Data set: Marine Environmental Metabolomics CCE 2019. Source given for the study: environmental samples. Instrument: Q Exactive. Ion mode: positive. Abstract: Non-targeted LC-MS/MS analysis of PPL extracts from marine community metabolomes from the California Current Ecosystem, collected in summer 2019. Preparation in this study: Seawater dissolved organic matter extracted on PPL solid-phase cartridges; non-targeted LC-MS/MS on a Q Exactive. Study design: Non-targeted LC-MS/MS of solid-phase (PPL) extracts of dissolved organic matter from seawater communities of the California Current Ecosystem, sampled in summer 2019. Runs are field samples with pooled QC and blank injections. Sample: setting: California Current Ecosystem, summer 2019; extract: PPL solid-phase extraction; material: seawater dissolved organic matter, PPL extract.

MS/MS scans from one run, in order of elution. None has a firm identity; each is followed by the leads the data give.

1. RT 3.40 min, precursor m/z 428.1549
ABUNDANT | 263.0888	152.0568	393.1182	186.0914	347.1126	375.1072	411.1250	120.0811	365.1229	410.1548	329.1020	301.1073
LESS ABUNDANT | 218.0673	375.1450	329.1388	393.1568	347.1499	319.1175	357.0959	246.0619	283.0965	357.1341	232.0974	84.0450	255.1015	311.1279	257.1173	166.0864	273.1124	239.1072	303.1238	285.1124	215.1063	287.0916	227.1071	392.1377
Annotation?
Tentative composition C19H26NO10+. (p = 0.65).
Peaks: 152.0568 C4H10NO5+; 166.0864 C9H12NO2+; 186.0914 C12H12NO+; 215.1063 C14H15O2+; 218.0673 C8H12NO6+; 227.1071 C15H15O2+; 232.0974 C13H14NO3+ loss of C6H12O7; 239.1072 C16H15O2+ loss of C3H11NO8; 246.0619 C9H12NO7+ loss of C10H14O3; 255.1015 C16H15O3+ loss of C3H11NO7; 257.1173 C16H17O3+ loss of C3H9NO7; 273.1124 C16H17O4+ loss of C3H9NO6; 283.0965 C17H15O4+ loss of C2H11NO6; 285.1124 C17H17O4+ loss of C2H9NO6; 287.0916 C16H15O5+ loss of C3H11NO5; 301.1073 C17H17O5+ loss of C2H9NO5; 303.1238 C17H19O5+ loss of C2H7NO5; 329.1020 C18H17O6+ loss of CH9NO4; 347.1126 C18H19O7+ loss of CH7NO3; 393.1182 C19H21O9+ loss of H2O + NH3

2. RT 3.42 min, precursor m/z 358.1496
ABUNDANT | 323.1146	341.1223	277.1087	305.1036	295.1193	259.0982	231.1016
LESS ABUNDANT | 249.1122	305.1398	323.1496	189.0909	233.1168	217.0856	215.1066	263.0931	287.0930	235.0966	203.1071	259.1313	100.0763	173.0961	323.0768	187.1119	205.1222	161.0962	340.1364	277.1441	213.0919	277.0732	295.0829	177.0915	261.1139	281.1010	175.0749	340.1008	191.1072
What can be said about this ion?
C16H24NO8+; most likely C16H20O8 as [M+NH4]+. No structure assigned. (p = 0.97).
Peaks: 161.0962 C11H13O+ loss of C5H11NO7; 173.0961 C12H13O+ loss of C4H11NO7; 175.0749 C11H11O2+ loss of C5H13NO6; 177.0915 C11H13O2+ loss of C5H11NO6; 187.1119 C13H15O+ loss of C3H9NO7; 189.0909 C12H13O2+ loss of C4H11NO6; 191.1072 C12H15O2+ loss of C4H9NO6; 203.1071 C13H15O2+ loss of C3H9NO6; 205.1222 C13H17O2+ loss of C3H7NO6; 213.0919 C14H13O2+ loss of C2H11NO6; 215.1066 C14H15O2+ loss of C2H9NO6; 217.0856 C13H13O3+ loss of C3H11NO5; 231.1016 C14H15O3+ loss of C2H9NO5; 235.0966 C13H15O4+ loss of C3H9NO4; 249.1122 C14H17O4+ loss of C2H7NO4; 259.0982 C15H15O4+ loss of CH9NO4; 263.0931 C14H15O5+ loss of C2H9NO3; 277.1087 C15H17O5+ loss of CH7NO3; 287.0930 C16H15O5+ loss of H9NO3; 295.0829 C14H15O7+ loss of C2H9NO; 295.1193 C15H19O6+ loss of CH5NO2; 305.1036 C16H17O6+ loss of 2 H2O + NH3

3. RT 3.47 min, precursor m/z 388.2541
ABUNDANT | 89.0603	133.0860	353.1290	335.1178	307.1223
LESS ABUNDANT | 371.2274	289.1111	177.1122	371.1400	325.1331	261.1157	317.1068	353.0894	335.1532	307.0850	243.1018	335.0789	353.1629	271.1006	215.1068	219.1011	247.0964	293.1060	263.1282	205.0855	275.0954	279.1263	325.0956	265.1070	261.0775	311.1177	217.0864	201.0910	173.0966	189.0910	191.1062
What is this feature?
Tentatively Octaethylene glycol, OCCOCCOCCOCCOCCOCCOCCOCCO (C16H34O9, [M+NH4]+).

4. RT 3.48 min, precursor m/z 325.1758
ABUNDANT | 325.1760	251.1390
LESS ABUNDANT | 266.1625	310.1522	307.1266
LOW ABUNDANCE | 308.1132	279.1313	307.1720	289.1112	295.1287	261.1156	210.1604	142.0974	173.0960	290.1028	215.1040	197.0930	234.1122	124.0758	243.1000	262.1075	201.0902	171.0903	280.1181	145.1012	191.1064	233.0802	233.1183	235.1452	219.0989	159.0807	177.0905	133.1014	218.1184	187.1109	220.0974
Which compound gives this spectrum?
Tentative composition C16H25N2O5+. (p = 0.69).
Peaks: 124.0758 C7H10NO+; 159.0807 C11H11O+ loss of C5H14N2O4; 173.0960 C12H13O+ loss of C4H12N2O4; 177.0905 C11H13O2+ loss of C5H12N2O3; 191.1064 C12H15O2+ loss of C4H10N2O3; 197.0930 C9H13N2O3+ loss of C7H12O2; 215.1040 C9H15N2O4+ loss of C7H10O; 218.1184 C13H16NO2+ loss of C3H9NO3; 219.0989 C8H15N2O5+ loss of C8H10; 220.0974 C12H14NO3+ loss of C4H11NO2; 233.1183 C14H17O3+ loss of C2H8N2O2; 234.1122 C13H16NO3+ loss of C3H9NO2; 235.1452 C13H19N2O2+ loss of C3H6O3; 251.1390 C13H19N2O3+ loss of C3H6O2; 262.1075 C14H16NO4+ loss of C2H9NO; 266.1625 C14H22N2O3+•; 280.1181 C14H18NO5+ loss of C2H7N; 325.1760 precursor

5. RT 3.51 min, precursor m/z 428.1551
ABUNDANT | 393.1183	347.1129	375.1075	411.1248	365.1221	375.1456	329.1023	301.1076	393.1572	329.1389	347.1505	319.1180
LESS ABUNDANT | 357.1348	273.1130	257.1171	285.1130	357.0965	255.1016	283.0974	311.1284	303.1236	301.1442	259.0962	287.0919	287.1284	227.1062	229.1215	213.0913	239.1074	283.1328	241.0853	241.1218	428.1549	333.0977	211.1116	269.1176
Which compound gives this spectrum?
C19H26NO10+; most likely C19H22O10 as [M+NH4]+. No structure assigned. (p = 0.90).
Peaks: 211.1116 C15H15O+; 213.0913 C14H13O2+; 239.1074 C16H15O2+ loss of C3H11NO8; 255.1016 C16H15O3+ loss of C3H11NO7; 257.1171 C16H17O3+ loss of C3H9NO7; 259.0962 C15H15O4+ loss of C4H11NO6; 269.1176 C17H17O3+ loss of C2H9NO7; 273.1130 C16H17O4+ loss of C3H9NO6; 283.0974 C17H15O4+ loss of C2H11NO6; 283.1328 C18H19O3+ loss of CH7NO7; 285.1130 C17H17O4+ loss of C2H9NO6; 287.0919 C16H15O5+ loss of C3H11NO5; 287.1284 C17H19O4+ loss of C2H7NO6; 301.1076 C17H17O5+ loss of C2H9NO5; 301.1442 C18H21O4+ loss of CH5NO6; 303.1236 C17H19O5+ loss of C2H7NO5; 319.1180 C17H19O6+ loss of C2H7NO4; 329.1023 C18H17O6+ loss of CH9NO4; 333.0977 C17H17O7+ loss of C2H9NO3; 347.1129 C18H19O7+ loss of CH7NO3; 375.1075 C19H19O8+ loss of 2 H2O + NH3; 393.1183 C19H21O9+ loss of H2O + NH3; 428.1549 precursor

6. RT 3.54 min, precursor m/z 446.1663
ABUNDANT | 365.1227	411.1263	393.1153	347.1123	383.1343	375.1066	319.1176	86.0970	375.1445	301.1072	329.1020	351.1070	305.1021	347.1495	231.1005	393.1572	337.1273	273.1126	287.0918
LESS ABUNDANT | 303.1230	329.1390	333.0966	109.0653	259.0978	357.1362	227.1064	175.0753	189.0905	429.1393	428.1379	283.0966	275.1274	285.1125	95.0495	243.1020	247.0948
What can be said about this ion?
The ion is C19H28NO11+.

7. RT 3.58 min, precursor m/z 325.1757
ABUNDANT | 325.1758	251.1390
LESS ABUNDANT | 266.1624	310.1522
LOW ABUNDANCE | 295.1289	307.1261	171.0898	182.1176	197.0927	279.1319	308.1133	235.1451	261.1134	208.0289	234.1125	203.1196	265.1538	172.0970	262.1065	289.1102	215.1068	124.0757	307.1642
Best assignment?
Tentative composition C16H25N2O5+. (p = 0.69).
Peaks: 182.1176 C10H16NO2+ loss of C6H9NO3; 197.0927 C9H13N2O3+ loss of C7H12O2; 251.1390 C13H19N2O3+ loss of C3H6O2; 266.1624 C14H22N2O3+•; 295.1289 C14H19N2O5+ loss of C2H6; 310.1522 C15H22N2O5+•; 325.1758 precursor

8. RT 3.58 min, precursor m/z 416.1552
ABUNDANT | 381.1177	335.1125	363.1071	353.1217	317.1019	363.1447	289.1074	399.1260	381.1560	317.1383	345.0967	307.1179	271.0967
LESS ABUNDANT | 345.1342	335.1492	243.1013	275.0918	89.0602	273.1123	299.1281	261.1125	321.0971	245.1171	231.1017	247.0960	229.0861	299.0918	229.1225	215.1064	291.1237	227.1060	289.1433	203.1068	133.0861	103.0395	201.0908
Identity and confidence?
C18H26NO10+; most likely C18H22O10 as [M+NH4]+. No structure assigned. (p = 0.99).
Peaks: 89.0602 C4H9O2+; 103.0395 C4H7O3+; 201.0908 C13H13O2+; 203.1068 C13H15O2+; 215.1064 C14H15O2+; 229.1225 C15H17O2+ loss of C3H9NO8; 231.1017 C14H15O3+ loss of C4H11NO7; 243.1013 C15H15O3+ loss of C3H11NO7; 245.1171 C15H17O3+ loss of C3H9NO7; 261.1125 C15H17O4+ loss of C3H9NO6; 271.0967 C16H15O4+ loss of C2H11NO6; 273.1123 C16H17O4+ loss of C2H9NO6; 275.0918 C15H15O5+ loss of C3H11NO5; 289.1074 C16H17O5+ loss of C2H9NO5; 289.1433 C17H21O4+ loss of CH5NO6; 291.1237 C16H19O5+ loss of C2H7NO5; 299.0918 C17H15O5+ loss of CH11NO5; 307.1179 C16H19O6+ loss of C2H7NO4; 317.1019 C17H17O6+ loss of CH9NO4; 321.0971 C16H17O7+ loss of C2H9NO3; 335.1125 C17H19O7+ loss of CH7NO3
